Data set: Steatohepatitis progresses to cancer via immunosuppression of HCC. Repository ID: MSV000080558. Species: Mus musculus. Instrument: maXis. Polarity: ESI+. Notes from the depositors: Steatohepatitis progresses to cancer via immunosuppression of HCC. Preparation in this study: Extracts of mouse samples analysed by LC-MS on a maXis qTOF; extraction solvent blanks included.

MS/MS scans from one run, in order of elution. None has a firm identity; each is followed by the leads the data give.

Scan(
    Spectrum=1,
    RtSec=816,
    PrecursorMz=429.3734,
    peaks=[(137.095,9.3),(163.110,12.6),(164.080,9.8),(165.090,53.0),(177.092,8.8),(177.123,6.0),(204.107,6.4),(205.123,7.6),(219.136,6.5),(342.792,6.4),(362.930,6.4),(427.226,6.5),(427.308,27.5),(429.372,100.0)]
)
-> The ion is C29H49O2+.

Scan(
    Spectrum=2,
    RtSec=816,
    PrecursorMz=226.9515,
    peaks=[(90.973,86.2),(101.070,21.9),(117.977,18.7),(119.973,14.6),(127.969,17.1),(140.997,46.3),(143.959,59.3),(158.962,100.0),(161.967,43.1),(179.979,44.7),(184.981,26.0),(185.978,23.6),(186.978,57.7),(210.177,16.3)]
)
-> Likely inorganic or metal-containing ion. This scan alone may not settle the call.

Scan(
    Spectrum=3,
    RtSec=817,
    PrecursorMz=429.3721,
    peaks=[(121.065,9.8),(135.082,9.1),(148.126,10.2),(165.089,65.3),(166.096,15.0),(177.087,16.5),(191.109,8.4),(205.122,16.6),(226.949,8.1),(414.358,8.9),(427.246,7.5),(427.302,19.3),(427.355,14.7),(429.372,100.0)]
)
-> The ion is C29H49O2+.

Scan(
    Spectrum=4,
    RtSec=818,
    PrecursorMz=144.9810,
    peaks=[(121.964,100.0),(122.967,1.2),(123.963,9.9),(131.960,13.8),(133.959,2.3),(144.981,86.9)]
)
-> The ion is C2H7ClO3P+. This scan alone may not settle the call. Some main peaks are unassigned, so the spectrum may be mixed.

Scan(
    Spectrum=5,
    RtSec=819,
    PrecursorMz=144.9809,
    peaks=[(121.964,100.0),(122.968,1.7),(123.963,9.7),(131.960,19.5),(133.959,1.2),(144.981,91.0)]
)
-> The ion is C2H7ClO3P+. This scan alone may not settle the call. Some main peaks are unassigned, so the spectrum may be mixed.

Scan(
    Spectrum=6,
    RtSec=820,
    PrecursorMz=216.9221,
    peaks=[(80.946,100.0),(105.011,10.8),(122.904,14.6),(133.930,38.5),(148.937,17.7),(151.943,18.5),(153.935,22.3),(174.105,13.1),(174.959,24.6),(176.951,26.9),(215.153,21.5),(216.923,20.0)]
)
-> Likely inorganic or metal-containing ion. This scan alone may not settle the call.

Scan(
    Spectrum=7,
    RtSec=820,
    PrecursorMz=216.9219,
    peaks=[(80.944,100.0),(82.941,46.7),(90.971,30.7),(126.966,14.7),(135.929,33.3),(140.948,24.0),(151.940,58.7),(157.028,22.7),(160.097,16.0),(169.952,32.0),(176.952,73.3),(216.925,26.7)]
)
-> Likely inorganic or metal-containing ion. This scan alone may not settle the call.

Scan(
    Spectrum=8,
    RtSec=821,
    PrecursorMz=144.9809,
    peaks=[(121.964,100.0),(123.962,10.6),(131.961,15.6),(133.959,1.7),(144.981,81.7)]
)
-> Best ion formula, uncertain: C2H7ClO3P+. This scan alone may not settle the call. Some main peaks are unassigned, so the spectrum may be mixed.

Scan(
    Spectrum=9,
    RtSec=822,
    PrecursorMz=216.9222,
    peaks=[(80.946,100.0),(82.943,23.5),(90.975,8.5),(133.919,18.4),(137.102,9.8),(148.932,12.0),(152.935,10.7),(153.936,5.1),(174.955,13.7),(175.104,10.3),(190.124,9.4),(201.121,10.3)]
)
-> Likely salt cluster ion: C2O2ClF3Na3+.

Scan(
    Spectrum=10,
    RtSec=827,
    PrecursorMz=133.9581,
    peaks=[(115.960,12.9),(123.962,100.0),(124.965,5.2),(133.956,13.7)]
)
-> Likely inorganic or metal-containing ion. This scan alone may not settle the call.

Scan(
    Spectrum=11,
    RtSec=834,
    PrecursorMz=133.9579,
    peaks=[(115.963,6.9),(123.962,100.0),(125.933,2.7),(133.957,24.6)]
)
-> Likely inorganic or metal-containing ion. This scan alone may not settle the call.

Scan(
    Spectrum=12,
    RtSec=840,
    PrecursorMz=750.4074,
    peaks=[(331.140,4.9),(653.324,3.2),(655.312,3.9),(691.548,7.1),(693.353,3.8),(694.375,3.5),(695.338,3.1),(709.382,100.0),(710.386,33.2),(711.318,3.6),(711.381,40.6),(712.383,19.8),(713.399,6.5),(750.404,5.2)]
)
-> Formula candidates: C39H60NO13+, score 0.13. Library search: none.

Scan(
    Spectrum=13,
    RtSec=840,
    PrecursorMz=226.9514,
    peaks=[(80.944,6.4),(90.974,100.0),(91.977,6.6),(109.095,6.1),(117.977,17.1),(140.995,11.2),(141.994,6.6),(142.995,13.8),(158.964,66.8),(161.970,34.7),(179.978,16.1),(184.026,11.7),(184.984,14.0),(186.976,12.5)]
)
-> Likely inorganic or metal-containing ion.

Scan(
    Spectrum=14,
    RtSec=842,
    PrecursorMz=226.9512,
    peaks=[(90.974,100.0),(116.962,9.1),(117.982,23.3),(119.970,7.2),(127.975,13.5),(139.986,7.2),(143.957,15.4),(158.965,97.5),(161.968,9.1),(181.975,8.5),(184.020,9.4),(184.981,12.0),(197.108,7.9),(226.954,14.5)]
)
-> Likely inorganic or metal-containing ion.

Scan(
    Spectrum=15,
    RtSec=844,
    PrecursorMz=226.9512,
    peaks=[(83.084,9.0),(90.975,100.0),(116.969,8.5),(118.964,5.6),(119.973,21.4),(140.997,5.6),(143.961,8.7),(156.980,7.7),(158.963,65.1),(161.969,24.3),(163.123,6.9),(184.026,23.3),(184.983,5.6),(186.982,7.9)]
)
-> Likely inorganic or metal-containing ion.

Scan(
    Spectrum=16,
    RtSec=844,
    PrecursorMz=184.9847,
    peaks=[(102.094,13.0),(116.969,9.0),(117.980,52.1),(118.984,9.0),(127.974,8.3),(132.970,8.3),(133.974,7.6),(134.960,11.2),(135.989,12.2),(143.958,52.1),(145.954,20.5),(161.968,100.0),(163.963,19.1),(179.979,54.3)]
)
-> Likely inorganic or metal-containing ion.

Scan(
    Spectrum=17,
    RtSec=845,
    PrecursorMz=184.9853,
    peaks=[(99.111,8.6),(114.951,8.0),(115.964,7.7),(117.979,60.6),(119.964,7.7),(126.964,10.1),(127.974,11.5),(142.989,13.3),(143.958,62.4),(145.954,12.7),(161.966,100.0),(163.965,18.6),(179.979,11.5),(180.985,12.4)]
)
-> Likely inorganic or metal-containing ion.

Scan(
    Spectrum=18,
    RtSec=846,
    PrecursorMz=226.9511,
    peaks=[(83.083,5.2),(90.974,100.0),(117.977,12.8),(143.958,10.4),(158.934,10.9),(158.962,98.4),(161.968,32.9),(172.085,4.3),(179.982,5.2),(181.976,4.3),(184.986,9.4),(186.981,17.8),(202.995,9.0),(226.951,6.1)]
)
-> Likely inorganic or metal-containing ion.

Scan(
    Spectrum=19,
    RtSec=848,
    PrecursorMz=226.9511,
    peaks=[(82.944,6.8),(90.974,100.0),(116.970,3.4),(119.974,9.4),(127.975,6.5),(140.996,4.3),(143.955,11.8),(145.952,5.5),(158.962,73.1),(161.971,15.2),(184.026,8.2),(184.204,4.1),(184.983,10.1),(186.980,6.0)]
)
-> Likely inorganic or metal-containing ion.

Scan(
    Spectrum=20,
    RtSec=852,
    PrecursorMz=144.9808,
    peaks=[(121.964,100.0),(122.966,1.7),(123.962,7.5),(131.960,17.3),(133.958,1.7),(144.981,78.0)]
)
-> Likely inorganic or metal-containing ion. This scan alone may not settle the call.

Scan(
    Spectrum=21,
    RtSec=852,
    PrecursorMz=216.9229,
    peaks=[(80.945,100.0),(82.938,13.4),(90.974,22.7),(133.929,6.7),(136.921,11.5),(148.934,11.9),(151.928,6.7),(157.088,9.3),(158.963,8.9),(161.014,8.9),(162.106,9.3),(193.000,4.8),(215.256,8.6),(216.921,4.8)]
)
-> Likely inorganic or metal-containing ion.

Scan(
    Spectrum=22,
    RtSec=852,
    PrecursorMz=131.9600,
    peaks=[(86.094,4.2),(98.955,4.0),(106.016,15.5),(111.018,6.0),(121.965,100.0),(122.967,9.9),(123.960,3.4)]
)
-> Likely inorganic or metal-containing ion. This scan alone may not settle the call.

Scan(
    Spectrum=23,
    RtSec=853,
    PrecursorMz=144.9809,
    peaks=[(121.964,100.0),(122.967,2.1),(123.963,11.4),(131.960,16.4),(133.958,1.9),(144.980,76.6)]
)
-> Likely inorganic or metal-containing ion. This scan alone may not settle the call.

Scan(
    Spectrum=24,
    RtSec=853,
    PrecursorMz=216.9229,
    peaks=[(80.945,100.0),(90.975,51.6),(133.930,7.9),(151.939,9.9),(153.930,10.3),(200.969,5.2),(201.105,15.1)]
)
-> Likely salt cluster ion: C2H2O4ClNa4+.

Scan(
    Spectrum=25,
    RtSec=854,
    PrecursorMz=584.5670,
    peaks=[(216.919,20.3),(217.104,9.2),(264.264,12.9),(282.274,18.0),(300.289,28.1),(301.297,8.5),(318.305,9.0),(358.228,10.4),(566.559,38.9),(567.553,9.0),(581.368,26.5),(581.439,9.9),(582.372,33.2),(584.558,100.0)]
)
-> Best ion formula, uncertain: C36H74NO4+. This scan alone may not settle the call.

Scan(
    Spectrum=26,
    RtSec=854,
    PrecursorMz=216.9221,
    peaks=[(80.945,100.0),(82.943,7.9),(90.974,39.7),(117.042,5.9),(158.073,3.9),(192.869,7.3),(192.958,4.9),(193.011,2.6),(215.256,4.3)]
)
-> Likely salt cluster ion: C2O2ClF3Na3+.

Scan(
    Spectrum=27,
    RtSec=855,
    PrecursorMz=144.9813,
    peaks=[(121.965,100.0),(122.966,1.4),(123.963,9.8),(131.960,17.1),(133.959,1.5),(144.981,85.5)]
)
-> Likely inorganic or metal-containing ion.

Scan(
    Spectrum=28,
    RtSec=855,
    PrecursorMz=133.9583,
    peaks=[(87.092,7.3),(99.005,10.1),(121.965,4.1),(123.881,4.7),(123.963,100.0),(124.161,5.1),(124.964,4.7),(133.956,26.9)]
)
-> Likely inorganic or metal-containing ion. This scan alone may not settle the call.

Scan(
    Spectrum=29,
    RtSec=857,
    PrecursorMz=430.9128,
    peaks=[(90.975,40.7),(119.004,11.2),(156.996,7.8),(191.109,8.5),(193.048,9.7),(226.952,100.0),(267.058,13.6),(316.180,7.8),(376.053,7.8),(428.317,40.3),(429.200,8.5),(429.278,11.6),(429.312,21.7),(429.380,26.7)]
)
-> Likely inorganic or metal-containing ion. This scan alone may not settle the call.
